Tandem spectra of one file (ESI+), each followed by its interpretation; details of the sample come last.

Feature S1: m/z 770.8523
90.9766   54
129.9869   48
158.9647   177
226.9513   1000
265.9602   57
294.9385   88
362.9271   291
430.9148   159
Probably not a sample metabolite as such: salt cluster ion, C11H7O18F6Na10+. A better scan would help confirm this. RT = 692 s

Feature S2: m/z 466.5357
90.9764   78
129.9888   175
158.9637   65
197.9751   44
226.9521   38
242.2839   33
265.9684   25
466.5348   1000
Likely inorganic or metal-containing ion. RT = 687 s

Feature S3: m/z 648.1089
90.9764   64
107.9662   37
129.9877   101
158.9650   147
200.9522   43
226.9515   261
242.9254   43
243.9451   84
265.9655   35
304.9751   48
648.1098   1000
Likely inorganic or metal-containing ion. RT = 660 s

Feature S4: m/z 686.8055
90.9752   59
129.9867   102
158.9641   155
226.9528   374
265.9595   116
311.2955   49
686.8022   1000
Likely inorganic or metal-containing ion. RT = 695 s

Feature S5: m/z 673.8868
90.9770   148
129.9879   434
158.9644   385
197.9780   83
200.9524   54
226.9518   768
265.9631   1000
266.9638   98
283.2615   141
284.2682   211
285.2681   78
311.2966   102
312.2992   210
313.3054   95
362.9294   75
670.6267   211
Likely inorganic or metal-containing ion. RT = 697 s

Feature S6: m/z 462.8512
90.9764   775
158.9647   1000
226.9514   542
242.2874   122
Probably not a sample metabolite as such: salt cluster ion, C4H8O10Cl2Na6K+. RT = 671 s

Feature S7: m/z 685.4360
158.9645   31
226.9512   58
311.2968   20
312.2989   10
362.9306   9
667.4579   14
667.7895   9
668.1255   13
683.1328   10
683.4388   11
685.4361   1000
Ion formula C42H63NaO4P+; adduct and structure open. Another ion of the same compound would help confirm this. RT = 680 s

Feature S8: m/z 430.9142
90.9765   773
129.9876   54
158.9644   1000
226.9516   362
Probably not a sample metabolite as such: salt cluster ion, C6H6O12Na7+. RT = 662 s

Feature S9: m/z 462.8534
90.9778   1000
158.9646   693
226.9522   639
Probably not a sample metabolite as such: salt cluster ion, C4H8O10Cl2Na6K+. RT = 674 s

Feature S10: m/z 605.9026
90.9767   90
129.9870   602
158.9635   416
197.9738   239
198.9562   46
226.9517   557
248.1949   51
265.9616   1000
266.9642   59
Likely inorganic or metal-containing ion. RT = 688 s

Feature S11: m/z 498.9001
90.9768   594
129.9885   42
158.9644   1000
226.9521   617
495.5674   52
Probably not a sample metabolite as such: salt cluster ion, C7H3O10F6Na6+. RT = 699 s

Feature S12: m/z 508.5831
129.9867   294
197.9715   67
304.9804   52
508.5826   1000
Likely inorganic or metal-containing ion. RT = 698 s

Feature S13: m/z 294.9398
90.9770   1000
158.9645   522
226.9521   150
Likely inorganic or metal-containing ion. RT = 690 s

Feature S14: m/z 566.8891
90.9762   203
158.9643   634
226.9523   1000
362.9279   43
Likely inorganic or metal-containing ion. RT = 677 s

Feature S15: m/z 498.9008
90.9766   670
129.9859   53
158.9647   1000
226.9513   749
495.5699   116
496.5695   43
Probably not a sample metabolite as such: salt cluster ion, C7H3O10F6Na6+. RT = 667 s

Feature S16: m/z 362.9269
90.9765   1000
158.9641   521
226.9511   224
Likely inorganic or metal-containing ion. RT = 678 s

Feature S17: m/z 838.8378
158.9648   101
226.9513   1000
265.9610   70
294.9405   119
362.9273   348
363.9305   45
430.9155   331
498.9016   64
Probably not a sample metabolite as such: salt cluster ion, C12H8O20F6Na11+. RT = 704 s

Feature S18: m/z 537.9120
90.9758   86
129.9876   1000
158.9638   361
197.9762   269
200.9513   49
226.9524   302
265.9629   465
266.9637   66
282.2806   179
Likely inorganic or metal-containing ion. RT = 695 s

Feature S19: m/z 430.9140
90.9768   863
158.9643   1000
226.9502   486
Likely inorganic or metal-containing ion. RT = 696 s

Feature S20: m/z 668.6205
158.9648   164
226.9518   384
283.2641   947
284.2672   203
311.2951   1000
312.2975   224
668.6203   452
Tentative composition C41H82NO5+. RT = 680 s

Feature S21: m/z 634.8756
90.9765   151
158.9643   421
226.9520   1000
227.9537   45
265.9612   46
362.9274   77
Likely inorganic or metal-containing ion. RT = 685 s

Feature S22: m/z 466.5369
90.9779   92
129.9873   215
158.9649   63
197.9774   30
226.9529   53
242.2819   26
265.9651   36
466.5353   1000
Likely inorganic or metal-containing ion. RT = 654 s

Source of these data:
Organism or sample type: Mus musculus
Mass spectrometer: impact
Preparation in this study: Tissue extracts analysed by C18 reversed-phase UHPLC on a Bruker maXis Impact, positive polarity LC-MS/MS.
Run details: treatment: GBS colonization; method: C18 RP-UHPLC positive maXis Impact; material: vagina
MassIVE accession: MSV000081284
